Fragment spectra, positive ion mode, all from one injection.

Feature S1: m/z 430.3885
430.3881: 100 C25H52NO4+ (precursor),
311.2942: 75 C20H39O2+,
312.2986: 11,
313.3005: 3,
95.0841: 1
Interpretation: [M]+ of C25H52NO4; a weak lead is bis(2-hydroxyethyl)-methyl-(2-octadecanoyloxyethyl)azanium, CCCCCCCCCCCCCCCCCC(=O)OCC[N+](C)(CCO)CCO or something close to it. Eluted at 356 s.
Candidates, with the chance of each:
bis(2-hydroxyethyl)-methyl-(2-octadecanoyloxyethyl)azanium, CCCCCCCCCCCCCCCCCC(=O)OCC[N+](C)(CCO)CCO as [M]+: 62%
2-(2-prop-2-enoxyethoxy)ethyl octadecanoate, C=CCOCCOCCOC(=O)CCCCCCCCCCCCCCCCC as [M+NH4]+: 4%
2-[2-[2-(methylamino)ethoxy]ethoxy]ethyl octadecanoate, CCCCCCCCCCCCCCCCCC(=O)OCCOCCOCCNC as [M+H]+: 3%
none of these: 31%

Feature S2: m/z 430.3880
311.2934: 100 C20H39O2+,
430.3869: 54 C25H52NO4+ (precursor),
312.2984: 11,
144.9558: 2,
85.0263: 2,
313.3031: 2,
428.3671: 2,
95.0848: 2,
112.0825: 1,
85.0454: 1,
123.0640: 1,
94.0732: 1,
267.1255: 1,
81.0673: 1
Interpretation: [M]+ of C25H52NO4; a weak lead is bis(2-hydroxyethyl)-methyl-(2-octadecanoyloxyethyl)azanium, CCCCCCCCCCCCCCCCCC(=O)OCC[N+](C)(CCO)CCO or something close to it. Eluted at 358 s.
Candidates, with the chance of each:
bis(2-hydroxyethyl)-methyl-(2-octadecanoyloxyethyl)azanium, CCCCCCCCCCCCCCCCCC(=O)OCC[N+](C)(CCO)CCO as [M]+: 61%
2-(2-prop-2-enoxyethoxy)ethyl octadecanoate, C=CCOCCOCCOC(=O)CCCCCCCCCCCCCCCCC as [M+NH4]+: 4%
2-[2-[2-(methylamino)ethoxy]ethoxy]ethyl octadecanoate, CCCCCCCCCCCCCCCCCC(=O)OCCOCCOCCNC as [M+H]+: 3%
none of these: 32%

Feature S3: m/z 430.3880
311.2933: 100 C20H39O2+,
430.3899: 67 C25H52NO4+ (precursor),
312.2978: 21,
313.3024: 5,
83.0873: 3,
85.1054: 2,
111.1142: 2,
403.8433: 2,
123.0940: 2,
311.2043: 2,
311.0807: 1,
428.3785: 1,
163.1452: 1,
95.0847: 1
Interpretation: [M]+ of C25H52NO4; a weak lead is bis(2-hydroxyethyl)-methyl-(2-octadecanoyloxyethyl)azanium, CCCCCCCCCCCCCCCCCC(=O)OCC[N+](C)(CCO)CCO or something close to it. Eluted at 359 s.
Candidates, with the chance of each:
bis(2-hydroxyethyl)-methyl-(2-octadecanoyloxyethyl)azanium, CCCCCCCCCCCCCCCCCC(=O)OCC[N+](C)(CCO)CCO as [M]+: 61%
2-(2-prop-2-enoxyethoxy)ethyl octadecanoate, C=CCOCCOCCOC(=O)CCCCCCCCCCCCCCCCC as [M+NH4]+: 4%
2-[2-[2-(methylamino)ethoxy]ethoxy]ethyl octadecanoate, CCCCCCCCCCCCCCCCCC(=O)OCCOCCOCCNC as [M+H]+: 3%
none of these: 32%

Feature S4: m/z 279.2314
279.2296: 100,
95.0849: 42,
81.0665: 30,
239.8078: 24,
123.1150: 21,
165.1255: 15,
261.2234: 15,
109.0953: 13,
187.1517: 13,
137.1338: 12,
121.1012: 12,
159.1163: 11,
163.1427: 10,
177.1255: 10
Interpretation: The ion is C18H31O2+. Eluted at 362 s.

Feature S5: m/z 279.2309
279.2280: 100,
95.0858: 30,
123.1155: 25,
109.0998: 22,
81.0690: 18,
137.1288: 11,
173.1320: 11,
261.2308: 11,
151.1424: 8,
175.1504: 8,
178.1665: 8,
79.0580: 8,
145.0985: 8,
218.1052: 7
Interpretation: The ion is C18H31O2+. Eluted at 362 s.

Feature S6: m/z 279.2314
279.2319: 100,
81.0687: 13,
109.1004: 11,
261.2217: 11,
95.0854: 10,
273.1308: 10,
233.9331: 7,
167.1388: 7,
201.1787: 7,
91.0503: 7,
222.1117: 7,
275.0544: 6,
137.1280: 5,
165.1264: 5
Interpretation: Best ion formula, uncertain: C18H31O2+. Eluted at 364 s.

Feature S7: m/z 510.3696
142.0244: 100 C2H9NO4P+,
369.3509: 55 C27H45+,
370.3566: 33,
147.1147: 21 C11H15+,
83.0529: 14,
175.1458: 13 C13H19+,
219.2091: 12 C16H27+,
247.2454: 12,
81.0674: 9,
203.1835: 9,
257.8214: 9,
233.2264: 9 C17H29+,
135.1167: 8 C10H15+,
191.1843: 8
Interpretation: [M+H]+ of C29H52NO4P; best candidate, uncertain: CC(C)CCCC(C)C1CCC2C3CC=C4CC(OP(=O)(O)OCCN)CCC4(C)C3CCC12C. Class: Steroids and steroid derivatives. Eluted at 378 s.
Candidates, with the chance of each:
CC(C)CCCC(C)C1CCC2C3CC=C4CC(OP(=O)(O)OCCN)CCC4(C)C3CCC12C as [M+H]+: 53%
CC(C)CCCC(C)C1CCC2C3CC=C4CC(OP5(=O)OCCO5)CCC4(C)C3CCC12C as [M+NH4]+: 5%
none of these: 42%

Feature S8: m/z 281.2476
245.2274: 100,
263.2360: 99 C18H31O+ (H2O lost),
281.2489: 51 C18H33O2+ (precursor),
264.2376: 43,
83.0850: 40 C6H11+,
165.1259: 30 C11H17O+,
97.1010: 27 C7H13+,
95.0847: 26 C7H11+,
163.1482: 21 C12H19+,
167.1428: 20 C11H19O+,
207.1764: 19,
81.0693: 19 C6H9+,
211.1748: 19,
185.1557: 18
Interpretation: The ion is C18H33O2+. Eluted at 391 s.

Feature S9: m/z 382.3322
118.0854: 100 C5H12NO2+,
145.0186: 12,
119.0867: 11,
91.0552: 11 C7H7+,
83.0822: 9,
337.3424: 8,
81.0621: 8,
107.0873: 7,
265.2582: 7,
118.0228: 6,
358.7772: 6,
336.3281: 6,
109.0972: 6,
97.1017: 5 C7H13+
Interpretation: Tentatively the lipid FA 18:1 amide of valine (C23H43NO3, [M+H]+). Eluted at 405 s.

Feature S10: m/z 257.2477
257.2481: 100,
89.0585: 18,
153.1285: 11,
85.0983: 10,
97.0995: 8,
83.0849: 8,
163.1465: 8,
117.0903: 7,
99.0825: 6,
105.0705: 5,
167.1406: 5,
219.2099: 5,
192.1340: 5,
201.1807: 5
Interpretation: The ion is C16H33O2+. Eluted at 412 s.

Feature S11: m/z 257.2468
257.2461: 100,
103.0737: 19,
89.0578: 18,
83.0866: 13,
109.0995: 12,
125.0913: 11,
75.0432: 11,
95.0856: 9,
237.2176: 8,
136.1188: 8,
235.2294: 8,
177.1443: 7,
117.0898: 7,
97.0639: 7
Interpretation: C16H33O2+; most likely C16H32O2 as [M+H]+. No structure assigned. Eluted at 414 s.

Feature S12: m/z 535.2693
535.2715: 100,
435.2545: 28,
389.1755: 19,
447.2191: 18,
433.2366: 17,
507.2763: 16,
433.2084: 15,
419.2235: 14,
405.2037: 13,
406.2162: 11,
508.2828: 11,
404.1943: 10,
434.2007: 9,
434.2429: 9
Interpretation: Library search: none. No formula scored well. Neutral losses: CO to 507.2763. Eluted at 418 s.

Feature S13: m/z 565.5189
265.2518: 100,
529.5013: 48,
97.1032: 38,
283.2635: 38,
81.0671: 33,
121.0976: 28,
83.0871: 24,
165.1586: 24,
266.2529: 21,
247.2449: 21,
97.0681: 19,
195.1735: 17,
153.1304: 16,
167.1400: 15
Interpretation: The ion is C36H69O4+. Some main peaks are unassigned, so the spectrum may be mixed. Eluted at 422 s.

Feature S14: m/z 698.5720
416.3148: 100 C26H42NO3+,
341.2854: 20,
417.3212: 18,
76.0377: 15 C2H6NO2+,
323.2728: 10 C24H35+,
418.3167: 6,
342.2878: 6,
187.1521: 5,
135.1146: 4 C10H15+,
215.1732: 4,
175.1461: 3,
324.2756: 3,
158.0864: 3,
147.1148: 3
Interpretation: [M+H]+ of C44H75NO5; a weak lead is CCCCCCCCC=CCCCCCCCC(=O)OC1CCC2(C)C(CCC3C2CCC2(C)C(C(C)CCC(=O)NCC(=O)O)CCC32)C1 or something close to it. Eluted at 451 s.
Candidates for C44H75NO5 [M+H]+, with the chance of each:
CCCCCCCCC=CCCCCCCCC(=O)OC1CCC2(C)C(CCC3C2CCC2(C)C(C(C)CCC(=O)NCC(=O)O)CCC32)C1: 63%
none of these: 37%

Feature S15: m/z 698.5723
416.3157: 100 C26H42NO3+,
417.3184: 29,
341.2807: 14 C24H37O+,
323.2740: 7 C24H35+,
342.2877: 6,
76.0382: 5 C2H6NO2+,
159.1131: 4,
133.0997: 4 C10H13+,
172.0962: 4,
191.1397: 4,
173.1289: 4,
418.3275: 4,
121.0965: 4,
294.2067: 4
Interpretation: [M+H]+ of C44H75NO5; a weak lead is CCCCCCCCC=CCCCCCCCC(=O)OC1CCC2(C)C(CCC3C2CCC2(C)C(C(C)CCC(=O)NCC(=O)O)CCC32)C1 or something close to it. Class: Steroids and steroid derivatives. Eluted at 452 s.
Candidates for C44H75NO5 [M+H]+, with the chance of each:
CCCCCCCCC=CCCCCCCCC(=O)OC1CCC2(C)C(CCC3C2CCC2(C)C(C(C)CCC(=O)NCC(=O)O)CCC32)C1: 62%
none of these: 38%

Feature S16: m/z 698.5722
416.3157: 100 C26H42NO3+,
417.3175: 20,
341.2809: 17 C24H37O+,
323.2702: 8 C24H35+,
418.3213: 7,
135.1154: 5 C10H15+,
76.0371: 5,
342.2892: 4,
175.1471: 4,
226.1468: 3,
213.1613: 3,
203.1832: 3,
93.0696: 2,
161.1321: 2
Interpretation: [M+H]+ of C44H75NO5; a weak lead is CCCCCCCCC=CCCCCCCCC(=O)OC1CCC2(C)C(CCC3C2CCC2(C)C(C(C)CCC(=O)NCC(=O)O)CCC32)C1 or something close to it. Class: Steroids and steroid derivatives. Eluted at 453 s.
Candidates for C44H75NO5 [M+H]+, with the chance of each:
CCCCCCCCC=CCCCCCCCC(=O)OC1CCC2(C)C(CCC3C2CCC2(C)C(C(C)CCC(=O)NCC(=O)O)CCC32)C1: 63%
none of these: 37%

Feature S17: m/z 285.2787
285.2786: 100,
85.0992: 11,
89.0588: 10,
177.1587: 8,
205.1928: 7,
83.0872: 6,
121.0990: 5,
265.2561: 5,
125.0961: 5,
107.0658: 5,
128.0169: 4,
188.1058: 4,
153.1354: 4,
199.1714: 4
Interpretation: Best ion formula, uncertain: C18H37O2+. Eluted at 455 s.

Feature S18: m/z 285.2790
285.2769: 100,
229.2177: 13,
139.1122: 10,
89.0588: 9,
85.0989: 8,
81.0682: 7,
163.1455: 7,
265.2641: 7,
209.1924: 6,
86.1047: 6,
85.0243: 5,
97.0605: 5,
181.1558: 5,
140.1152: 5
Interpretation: The ion is C18H37O2+. A better scan would help confirm this. Eluted at 456 s.

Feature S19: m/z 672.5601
416.3166: 100 C26H42NO3+,
417.3199: 30,
341.2827: 13 C24H37O+,
76.0376: 10 C2H6NO2+,
133.0993: 5 C10H13+,
149.1293: 5,
342.2892: 5,
323.2773: 5,
418.3340: 4,
161.1322: 4,
135.1150: 3,
294.2071: 3,
320.2137: 3,
536.5433: 3
Interpretation: C42H74NO5+; most likely C42H73NO5 as [M+H]+. No structure assigned. Class: Steroids and steroid derivatives. A better scan would help confirm this. Eluted at 459 s.
Candidates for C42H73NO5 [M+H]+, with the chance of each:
CCCCCCCCCCCCCCCC(=O)OC1CCC2(C)C(CCC3C2CCC2(C)C(C(C)CCC(=O)NCC(=O)O)CCC32)C1: 47%
CCCCCCCCCCCCCCCC(=O)OC1CC2C(CCC3CCCCC32C)C2CCC(C(C)CCC(=O)NCC(=O)O)C12C (in silico): 3%
none of these: 50%

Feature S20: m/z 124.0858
124.0847: 100 C6H10N3+ (precursor),
83.0593: 11 C4H7N2+ (C2H3N lost),
84.0432: 5
Interpretation: The ion is C6H10N3+. Class: Diazines. A better scan would help confirm this. Eluted at 460 s.

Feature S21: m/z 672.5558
416.3149: 100 C26H42NO3+,
417.3161: 29,
341.2803: 19 C24H37O+,
418.3239: 6,
536.5359: 5 C35H70NO2+,
323.2737: 5 C24H35+,
342.2792: 5 C23H36NO+,
324.2683: 5 C23H34N+,
145.1014: 5 C11H13+,
76.0369: 4,
177.1269: 4 C12H17O+,
266.1726: 4,
203.1810: 3,
226.1437: 3
Interpretation: [M+H]+ of C42H73NO5; a weak lead is CCCCCCCCCCCCCCCC(=O)OC1CCC2(C)C(CCC3C2CCC2(C)C(C(C)CCC(=O)NCC(=O)O)CCC32)C1 or something close to it. Class: Steroids and steroid derivatives. Eluted at 460 s.
Candidates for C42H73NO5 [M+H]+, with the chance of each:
CCCCCCCCCCCCCCCC(=O)OC1CCC2(C)C(CCC3C2CCC2(C)C(C(C)CCC(=O)NCC(=O)O)CCC32)C1: 50%
CCCCCCCCCCCCCCCC(=O)OC1CC2C(CCC3CCCCC32C)C2CCC(C(C)CCC(=O)NCC(=O)O)C12C (in silico): 3%
none of these: 47%

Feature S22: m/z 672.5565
416.3120: 100 C26H42NO3+,
417.3123: 28,
341.2798: 26 C24H37O+,
323.2740: 15 C24H35+,
213.1698: 8,
109.1006: 7 C8H13+,
173.1330: 7 C13H17+,
226.1449: 7,
133.1023: 6,
95.0827: 6,
177.1289: 6,
342.2845: 6,
149.1206: 5,
267.2083: 5 C20H27+
Interpretation: Best ion formula, uncertain: C42H74NO5+. Eluted at 464 s.
Candidates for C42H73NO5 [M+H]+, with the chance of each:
CCCCCCCCCCCCCCCC(=O)OC1CCC2(C)C(CCC3C2CCC2(C)C(C(C)CCC(=O)NCC(=O)O)CCC32)C1: 25%
none of these: 75%

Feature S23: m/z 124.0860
124.0861: 100 C6H10N3+ (precursor),
107.0592: 11 C6H7N2+ (NH3 lost),
84.0562: 9 C3H6N3+ (C3H4 lost)
Interpretation: C6H10N3+; most likely C6H9N3 as [M+H]+. No structure assigned. A better scan would help confirm this. Eluted at 466 s.
Candidates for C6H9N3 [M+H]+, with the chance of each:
2-amino-4,6-dimethylpyrimidine, Cc1cc(C)nc(N)n1: 38%
2,5-dimethylpyrimidin-4-amine, Cc1ncc(C)c(N)n1: 3%
2,4,6-trimethyl-1,3,5-triazine, Cc1nc(C)nc(C)n1: 3%
none of these: 56%

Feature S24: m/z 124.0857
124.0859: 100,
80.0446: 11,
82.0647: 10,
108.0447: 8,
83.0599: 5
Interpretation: Best ion formula, uncertain: C6H10N3+. Eluted at 467 s.

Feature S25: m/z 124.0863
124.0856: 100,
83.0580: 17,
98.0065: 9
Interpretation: The ion is C6H10N3+. A better scan would help confirm this. Eluted at 469 s.

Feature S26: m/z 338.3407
338.3409: 100 C22H44NO+ (precursor),
321.3147: 17 C22H41O+ (NH3 lost),
303.3054: 12 C22H39+ (H2O + NH3 lost),
322.3160: 5,
212.1988: 3 C13H26NO+,
83.0829: 3,
111.1133: 3,
97.1002: 3 C7H13+,
184.1694: 3 C11H22NO+,
198.1824: 2 C12H24NO+,
95.0843: 2 C7H11+,
149.1290: 2,
123.1158: 2 C9H15+,
268.2654: 2
Interpretation: Likely the lipid FA 22:1 amide (C22H43NO, [M+H]+). Eluted at 473 s.

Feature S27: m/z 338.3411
338.3424: 100 C22H44NO+ (precursor),
321.3115: 40 C22H41O+ (NH3 lost),
109.0990: 32 C8H13+,
97.0990: 28 C7H13+,
268.2639: 25 C17H34NO+ (C5H10 lost),
142.1203: 24 C8H16NO+,
135.1174: 23 C10H15+,
95.0855: 21 C7H11+,
114.0904: 21 C6H12NO+,
304.3153: 19,
205.1888: 17,
125.0933: 17,
127.1063: 17,
81.0683: 15 C6H9+
Interpretation: Tentatively the lipid FA 22:1 amide (C22H43NO, [M+H]+). Eluted at 474 s.

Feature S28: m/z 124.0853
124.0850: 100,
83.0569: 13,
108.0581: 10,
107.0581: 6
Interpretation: The ion is C6H10N3+. A better scan would help confirm this. Eluted at 475 s.

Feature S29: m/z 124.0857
124.0849: 100 C6H10N3+ (precursor),
83.0613: 5 C4H7N2+ (C2H3N lost),
78.0317: 4 C5H4N+ (CH6N2 lost)
Interpretation: The ion is C6H10N3+. A better scan would help confirm this. Eluted at 486 s.

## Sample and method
Organism: Homo sapiens
Acquired on: maXis
Clinical group: liver cirrhosis
Material: feces
Method: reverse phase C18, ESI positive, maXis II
Extract: methanol-water (1:1)
Dataset: twin study
